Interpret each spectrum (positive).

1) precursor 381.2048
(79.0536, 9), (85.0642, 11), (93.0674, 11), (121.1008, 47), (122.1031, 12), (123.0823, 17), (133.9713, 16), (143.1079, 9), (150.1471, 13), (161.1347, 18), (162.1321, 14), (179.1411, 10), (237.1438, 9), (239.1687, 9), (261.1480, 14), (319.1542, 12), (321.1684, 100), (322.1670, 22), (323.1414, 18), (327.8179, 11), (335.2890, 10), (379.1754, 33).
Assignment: Tentative composition C22H30NaO4+. Another ion of the same compound would help confirm this. Observed at 4.7 min.

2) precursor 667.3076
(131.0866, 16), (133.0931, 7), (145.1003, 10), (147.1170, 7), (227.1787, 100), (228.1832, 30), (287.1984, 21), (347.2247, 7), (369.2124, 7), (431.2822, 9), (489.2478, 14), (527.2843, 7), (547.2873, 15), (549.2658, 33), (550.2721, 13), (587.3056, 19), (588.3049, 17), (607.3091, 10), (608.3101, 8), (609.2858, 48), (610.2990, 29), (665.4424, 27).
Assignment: By mass alone: 147.1170 C11H15+, 145.1003 C11H13+. Observed at 5.8 min.

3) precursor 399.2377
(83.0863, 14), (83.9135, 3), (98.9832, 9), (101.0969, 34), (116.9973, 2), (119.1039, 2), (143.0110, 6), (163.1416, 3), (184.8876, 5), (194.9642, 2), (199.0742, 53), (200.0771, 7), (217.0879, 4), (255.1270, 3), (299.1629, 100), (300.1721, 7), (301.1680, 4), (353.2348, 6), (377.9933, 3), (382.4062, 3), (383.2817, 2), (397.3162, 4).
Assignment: By mass alone: 101.0969 C6H13O+, 83.0863 C6H11+. Observed at 9.6 min.

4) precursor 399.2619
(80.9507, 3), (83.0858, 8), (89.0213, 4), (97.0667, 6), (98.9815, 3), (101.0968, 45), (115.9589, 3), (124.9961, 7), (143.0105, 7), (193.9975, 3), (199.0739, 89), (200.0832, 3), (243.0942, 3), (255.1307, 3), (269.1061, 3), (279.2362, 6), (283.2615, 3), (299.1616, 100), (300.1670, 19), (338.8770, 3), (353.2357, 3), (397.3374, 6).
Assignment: By mass alone: 101.0968 C6H13O+, 83.0858 C6H11+. Observed at 9.6 min.

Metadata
Organism: Homo sapiens
Instrument: maXis impact HD
Study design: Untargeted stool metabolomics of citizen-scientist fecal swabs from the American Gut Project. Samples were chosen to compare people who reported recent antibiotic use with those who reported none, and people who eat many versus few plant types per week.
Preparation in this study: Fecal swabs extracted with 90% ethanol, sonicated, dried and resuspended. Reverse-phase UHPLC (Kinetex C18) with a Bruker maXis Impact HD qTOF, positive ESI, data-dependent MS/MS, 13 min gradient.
Material: stool (fecal swab)
Extract: 90% ethanol-water
Method: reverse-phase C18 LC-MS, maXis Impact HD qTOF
Study: American Gut Phase 1 - Metabolomics
